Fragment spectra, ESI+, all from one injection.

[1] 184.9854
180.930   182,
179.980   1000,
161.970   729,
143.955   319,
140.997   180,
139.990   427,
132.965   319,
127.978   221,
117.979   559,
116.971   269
Reads as inorganic or metal-containing ion. Confidence 0.80. It comes off at 0.8 min.

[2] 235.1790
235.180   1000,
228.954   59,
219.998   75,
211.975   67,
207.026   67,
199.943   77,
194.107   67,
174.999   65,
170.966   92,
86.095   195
Ion formula C14H23N2O+; adduct and structure open. A better scan would help confirm this. It comes off at 0.8 min.

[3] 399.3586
399.357   312 C23H47N2O3+ precursor,
297.299   143,
296.293   1000 C19H38NO+
Likely pendecamaine, CCCCCCCCCCCCCCCC(=O)NCCC[N+](C)(C)CC(=O)[O-] or a close isomer (C23H46N2O3, [M+H]+). Class: Carboxylic acids and derivatives. Confidence 0.80. It comes off at 5.8 min.
Ranked candidates for C23H46N2O3 [M+H]+: pendecamaine, CCCCCCCCCCCCCCCC(=O)NCCC[N+](C)(C)CC(=O)[O-] 80%; none of these 20%

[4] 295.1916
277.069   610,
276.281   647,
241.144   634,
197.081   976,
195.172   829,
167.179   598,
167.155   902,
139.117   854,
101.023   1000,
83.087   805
Small ions: 167.179 C12H23+, 167.155 C10H19N2+, 101.023 C4H5O3+. It comes off at 5.2 min.

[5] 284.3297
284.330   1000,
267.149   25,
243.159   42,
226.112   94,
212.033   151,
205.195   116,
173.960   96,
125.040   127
Best ion formula, uncertain: C19H42N+. A better scan would help confirm this. It comes off at 6.2 min.

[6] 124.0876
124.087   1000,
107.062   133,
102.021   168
Best ion formula, uncertain: C6H10N3+. A better scan would help confirm this. It comes off at 5.7 min.

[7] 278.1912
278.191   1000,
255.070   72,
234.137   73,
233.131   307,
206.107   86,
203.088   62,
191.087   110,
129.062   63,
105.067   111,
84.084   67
Ion formula C20H24N+; adduct and structure open. It comes off at 4.2 min.

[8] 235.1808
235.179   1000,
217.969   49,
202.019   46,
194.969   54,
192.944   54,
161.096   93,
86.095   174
Ion formula C14H23N2O+; adduct and structure open. A better scan would help confirm this. It comes off at 3.3 min.

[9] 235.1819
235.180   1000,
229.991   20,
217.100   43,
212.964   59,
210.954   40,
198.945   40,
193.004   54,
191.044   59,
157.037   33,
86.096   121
Ion formula C14H23N2O+; adduct and structure open. A better scan would help confirm this. It comes off at 2.0 min.

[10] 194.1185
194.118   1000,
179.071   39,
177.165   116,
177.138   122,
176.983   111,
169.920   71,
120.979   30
Best ion formula, uncertain: C11H16NO2+. A better scan would help confirm this. It comes off at 1.7 min.

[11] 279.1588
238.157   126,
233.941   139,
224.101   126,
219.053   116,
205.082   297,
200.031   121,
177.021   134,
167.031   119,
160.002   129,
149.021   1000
Likely formula C16H22O4 ([M+H]+, ion C16H23O4+). Much of the strong signal is not assigned to this ion. It comes off at 6.3 min.

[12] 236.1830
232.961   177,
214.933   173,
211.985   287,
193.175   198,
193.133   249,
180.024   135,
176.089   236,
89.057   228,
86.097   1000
Best ion formula, uncertain: C14H23N2O+. What was isolated is the M+1 isotope of that ion. It comes off at 1.6 min.

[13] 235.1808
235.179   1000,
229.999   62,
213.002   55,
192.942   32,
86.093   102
Best ion formula, uncertain: C14H23N2O+. It comes off at 5.5 min.

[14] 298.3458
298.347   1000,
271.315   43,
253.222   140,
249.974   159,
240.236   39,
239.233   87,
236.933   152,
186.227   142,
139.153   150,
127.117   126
Best ion formula, uncertain: C20H44N+. It comes off at 6.0 min.

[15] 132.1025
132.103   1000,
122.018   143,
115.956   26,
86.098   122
Likely formula C6H13NO2 ([M+H]+, ion C6H14NO2+). It comes off at 4.5 min.

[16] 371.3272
369.280   73,
369.189   64,
355.057   46,
307.954   50,
299.990   52,
295.200   75,
294.941   71,
269.264   119,
268.265   1000 C17H34NO+,
259.020   86
Best ion formula, uncertain: C21H43N2O3+. Confidence 0.64. It comes off at 5.3 min.

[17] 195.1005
195.100   668 C11H15O3+ precursor,
172.965   89,
168.069   141,
167.071   1000 C9H11O3+ loss of C2H4,
152.037   115,
151.108   135,
150.063   143,
149.056   101,
123.082   109,
123.049   105
Best ion formula, uncertain: C11H15O3+. Confidence 0.71. It comes off at 5.3 min.

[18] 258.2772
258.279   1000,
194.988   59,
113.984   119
Best ion formula, uncertain: C16H36NO+. A better scan would help confirm this. It comes off at 5.6 min.

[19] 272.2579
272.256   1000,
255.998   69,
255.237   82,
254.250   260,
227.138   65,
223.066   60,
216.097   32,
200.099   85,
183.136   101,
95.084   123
Ion formula C16H34NO2+; adduct and structure open. It comes off at 4.9 min.

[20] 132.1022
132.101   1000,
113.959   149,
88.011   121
Best ion formula, uncertain: C6H14NO2+. A better scan would help confirm this. It comes off at 0.8 min.

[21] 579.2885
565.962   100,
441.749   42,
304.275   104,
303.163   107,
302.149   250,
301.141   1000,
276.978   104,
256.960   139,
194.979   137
Best ion formula, uncertain: C32H44NaO8+. A better scan would help confirm this. Confidence 0.73. It comes off at 6.3 min.

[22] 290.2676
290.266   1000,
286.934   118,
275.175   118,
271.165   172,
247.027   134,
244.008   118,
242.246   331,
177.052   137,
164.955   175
Best ion formula, uncertain: C16H36NO3+. A better scan would help confirm this. It comes off at 4.8 min.

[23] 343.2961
334.884   79,
307.240   99,
241.236   233,
241.006   66,
240.231   1000 C15H30NO+,
197.112   97,
183.169   68,
182.951   117,
110.075   117,
81.064   82
Ion formula C19H39N2O3+; adduct and structure open. Class: Carboxylic acids and derivatives. A better scan would help confirm this. Confidence 0.98. It comes off at 4.7 min.

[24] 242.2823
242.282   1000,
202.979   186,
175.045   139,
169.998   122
Best ion formula, uncertain: C16H36N+. A better scan would help confirm this. It comes off at 5.9 min.

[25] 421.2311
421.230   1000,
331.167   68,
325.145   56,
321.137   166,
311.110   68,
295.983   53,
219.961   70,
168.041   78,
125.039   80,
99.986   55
Best ion formula, uncertain: C18H39NaO7P+. It comes off at 6.1 min.

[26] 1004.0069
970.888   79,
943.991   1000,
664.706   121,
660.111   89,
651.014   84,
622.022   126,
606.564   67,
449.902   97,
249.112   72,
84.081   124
Mass differences fit C2H4O2 to 943.991. Small ions: 84.081 C5H10N+. It comes off at 1.4 min.

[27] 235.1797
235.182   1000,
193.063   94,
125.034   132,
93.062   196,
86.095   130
Best ion formula, uncertain: C14H23N2O+. It comes off at 6.2 min.

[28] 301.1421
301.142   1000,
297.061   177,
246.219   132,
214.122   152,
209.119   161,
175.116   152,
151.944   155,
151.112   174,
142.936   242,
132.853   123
Best ion formula, uncertain: C16H22NaO4+. A better scan would help confirm this. It comes off at 6.2 min.

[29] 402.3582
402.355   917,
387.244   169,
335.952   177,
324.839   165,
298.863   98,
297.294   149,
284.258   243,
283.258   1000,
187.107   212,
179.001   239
Ion formula C23H48NO4+; adduct and structure open. A better scan would help confirm this. Much of the strong signal is not assigned to this ion. It comes off at 6.0 min.

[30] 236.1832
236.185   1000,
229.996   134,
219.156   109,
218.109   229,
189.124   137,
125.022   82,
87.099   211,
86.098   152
Best ion formula, uncertain: C14H23N2O+. What was isolated is the M+1 isotope of that ion. It comes off at 2.6 min.

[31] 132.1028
132.101   1000 C6H14NO2+ precursor,
113.961   123,
86.097   571 C5H12N+ loss of CH2O2
Best ion formula, uncertain: C6H14NO2+. A better scan would help confirm this. Confidence 0.72. It comes off at 2.4 min.
Ranked candidates for C6H13NO2 [M+H]+: Isoleucine, CCC(C)C(N)C(=O)O 7%; Leucine, CC(C)CC(N)C(=O)O 3%; none of these 90%

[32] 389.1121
366.861   182,
355.072   166,
297.080   555 C20H10FN2+ loss of H6F2O3,
226.049   318,
225.040   1000,
223.063   750,
193.100   162 C15H13+,
167.052   445 C6H9F2O3+,
155.065   211 C9H9F2+,
113.131   211
Best ion formula, uncertain: C20H16F3N2O3+. A better scan would help confirm this. Confidence 0.88. It comes off at 6.3 min.
Ranked candidates for C20H17F3N2O4 [M+H-H2O]+: floctafenine, O=C(OCC(O)CO)c1ccccc1Nc1ccnc2c(C(F)(F)F)cccc12 11%; none of these 89%

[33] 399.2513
399.250   1000 C18H40O7P+ precursor,
397.069   169,
317.171   166 C12H30O7P+ loss of C6H10,
299.163   848 C12H28O6P+,
296.283   198,
283.276   178,
279.107   166,
199.072   765 C6H16O5P+,
101.094   166,
98.984   186 H4O4P+
[M+H]+ of C18H39O7P; a weak lead is Tri(butoxyethyl)phosphate, CCCCOCCOP(=O)(OCCOCCCC)OCCOCCCC or something close to it. Class: Organic phosphoric acids and derivatives. Confidence 0.57. It comes off at 6.1 min.
Ranked candidates for C18H39O7P [M+H]+: Tri(butoxyethyl)phosphate, CCCCOCCOP(=O)(OCCOCCCC)OCCOCCCC 45%; tris(1-propoxypropyl) phosphate, CCCOC(CC)OP(=O)(OC(CC)OCCC)OC(CC)OCCC 5%; none of these 50%

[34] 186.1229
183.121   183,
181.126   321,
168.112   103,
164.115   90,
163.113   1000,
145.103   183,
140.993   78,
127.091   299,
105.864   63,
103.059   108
Mass differences fit H2O to 168.112. It comes off at 3.5 min.

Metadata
Acquired on: maXis
Study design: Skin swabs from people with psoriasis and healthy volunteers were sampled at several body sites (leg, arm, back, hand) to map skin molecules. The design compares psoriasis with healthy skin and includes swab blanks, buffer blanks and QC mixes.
Run type: blank
Study: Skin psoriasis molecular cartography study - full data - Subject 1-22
